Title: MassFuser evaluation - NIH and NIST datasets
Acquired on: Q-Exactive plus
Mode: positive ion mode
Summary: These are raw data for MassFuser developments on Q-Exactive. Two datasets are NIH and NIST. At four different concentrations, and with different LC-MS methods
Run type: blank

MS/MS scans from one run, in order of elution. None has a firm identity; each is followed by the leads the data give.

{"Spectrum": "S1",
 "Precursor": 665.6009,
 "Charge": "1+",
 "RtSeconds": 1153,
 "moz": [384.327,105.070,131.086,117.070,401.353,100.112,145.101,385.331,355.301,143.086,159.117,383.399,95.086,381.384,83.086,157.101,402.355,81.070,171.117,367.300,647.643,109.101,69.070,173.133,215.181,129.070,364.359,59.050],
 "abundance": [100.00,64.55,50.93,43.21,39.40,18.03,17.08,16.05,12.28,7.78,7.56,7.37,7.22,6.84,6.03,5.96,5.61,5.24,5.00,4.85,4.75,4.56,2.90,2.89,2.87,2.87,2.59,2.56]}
Best ion formula, uncertain: C44H77N2O2+.
Annotated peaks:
81.070 = C6H9+
83.086 = C6H11+
95.086 = C7H11+
100.112 = C6H14N+
105.070 = C8H9+
109.101 = C8H13+
117.070 = C9H9+
131.086 = C10H11+
143.086 = C11H11+
145.101 = C11H13+
157.101 = C12H13+
159.117 = C12H15+
171.117 = C13H15+
355.301 = C25H39O+
367.300 = C26H39O+
381.384 = C24H49N2O+
383.399 = C24H51N2O+
384.327 = C26H42NO+
401.353 = C26H45N2O+
Ranked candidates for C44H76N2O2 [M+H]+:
CCCCCCCCC=CCCCCCCCC(=O)NCc1cccc(CNC(=O)CCCCCCCC=CCCCCCCCC)c1: 0.16
CCCCCCCCC=CCCCCCCCC(=O)NCc1ccc(CNC(=O)CCCCCCCC=CCCCCCCCC)cc1: 0.05
none of these: 0.79

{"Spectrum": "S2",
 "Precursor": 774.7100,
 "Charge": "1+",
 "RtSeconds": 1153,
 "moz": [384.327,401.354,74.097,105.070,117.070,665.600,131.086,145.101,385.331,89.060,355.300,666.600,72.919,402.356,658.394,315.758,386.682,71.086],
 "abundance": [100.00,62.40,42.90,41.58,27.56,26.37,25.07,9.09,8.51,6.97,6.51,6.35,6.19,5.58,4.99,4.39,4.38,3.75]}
Unknown.

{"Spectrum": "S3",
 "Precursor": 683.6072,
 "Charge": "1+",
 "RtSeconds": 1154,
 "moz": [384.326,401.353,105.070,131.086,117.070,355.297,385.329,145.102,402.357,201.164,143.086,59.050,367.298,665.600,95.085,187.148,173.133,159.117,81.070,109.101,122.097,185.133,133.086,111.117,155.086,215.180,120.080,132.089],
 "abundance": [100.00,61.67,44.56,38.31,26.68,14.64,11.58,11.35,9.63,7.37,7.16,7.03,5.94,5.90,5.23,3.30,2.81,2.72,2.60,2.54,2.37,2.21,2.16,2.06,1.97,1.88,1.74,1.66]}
Unknown.

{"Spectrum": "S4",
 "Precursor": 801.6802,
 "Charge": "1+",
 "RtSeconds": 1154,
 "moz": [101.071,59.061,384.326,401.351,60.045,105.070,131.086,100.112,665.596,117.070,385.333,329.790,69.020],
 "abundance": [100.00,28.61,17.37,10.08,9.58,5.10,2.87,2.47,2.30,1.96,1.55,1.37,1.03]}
Not annotated.

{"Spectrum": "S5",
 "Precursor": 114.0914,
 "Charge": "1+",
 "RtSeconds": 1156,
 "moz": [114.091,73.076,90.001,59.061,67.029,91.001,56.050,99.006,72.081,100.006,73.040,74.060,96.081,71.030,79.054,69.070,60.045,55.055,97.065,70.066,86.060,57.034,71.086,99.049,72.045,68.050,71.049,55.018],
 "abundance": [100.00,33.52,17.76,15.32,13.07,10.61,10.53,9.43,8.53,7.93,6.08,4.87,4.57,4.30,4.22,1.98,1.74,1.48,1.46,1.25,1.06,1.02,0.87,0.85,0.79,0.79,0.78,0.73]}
Ion C6H12NO+, likely [M+H]+ of C6H11NO; structure open.

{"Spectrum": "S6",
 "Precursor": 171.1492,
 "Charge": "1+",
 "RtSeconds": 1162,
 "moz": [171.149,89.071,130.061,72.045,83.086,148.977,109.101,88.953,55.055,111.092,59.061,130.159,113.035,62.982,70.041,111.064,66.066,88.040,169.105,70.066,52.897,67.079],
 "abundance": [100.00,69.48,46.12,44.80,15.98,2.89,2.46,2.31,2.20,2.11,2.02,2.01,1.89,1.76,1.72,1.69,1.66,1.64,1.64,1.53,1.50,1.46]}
[M+H]+ of C9H18N2O; best candidate, uncertain: 3-Cyclohexyl-1,1-dimethylurea, CN(C)C(=O)NC1CCCCC1.
Annotated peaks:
72.045 = C3H6NO+ loss of C6H13N
83.086 = C6H11+ loss of C3H8N2O
89.071 = C3H9N2O+ loss of C6H10
171.149 = precursor
Ranked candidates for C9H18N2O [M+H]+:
3-Cyclohexyl-1,1-dimethylurea, CN(C)C(=O)NC1CCCCC1: 0.55
none of these: 0.45

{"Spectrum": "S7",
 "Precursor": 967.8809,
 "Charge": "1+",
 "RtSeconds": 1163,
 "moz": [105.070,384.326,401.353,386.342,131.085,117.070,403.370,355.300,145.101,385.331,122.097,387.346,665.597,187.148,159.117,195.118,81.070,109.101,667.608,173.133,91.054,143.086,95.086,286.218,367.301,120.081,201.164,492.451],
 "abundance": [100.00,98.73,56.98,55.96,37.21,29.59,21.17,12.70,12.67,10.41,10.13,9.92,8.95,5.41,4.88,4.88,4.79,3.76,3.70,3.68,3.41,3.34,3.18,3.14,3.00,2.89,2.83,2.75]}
Unknown.

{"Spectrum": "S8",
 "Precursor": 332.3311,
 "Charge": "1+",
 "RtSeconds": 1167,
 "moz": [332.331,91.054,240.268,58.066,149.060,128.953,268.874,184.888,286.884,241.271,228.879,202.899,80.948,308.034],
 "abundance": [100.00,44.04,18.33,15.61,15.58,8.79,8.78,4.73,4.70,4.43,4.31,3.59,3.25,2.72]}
Likely Benzyl-dimethyl-tetradecylammonium, CCCCCCCCCCCCCC[N+](C)(C)Cc1ccccc1 or a close isomer (C23H42N, [M]+). This scan alone may not settle the call.
Annotated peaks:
58.066 = C3H8N+
91.054 = C7H7+
240.268 = C16H34N+ loss of C7H8
332.331 = precursor
Ranked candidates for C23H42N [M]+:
Benzyl-dimethyl-tetradecylammonium, CCCCCCCCCCCCCC[N+](C)(C)Cc1ccccc1: 0.89
none of these: 0.11
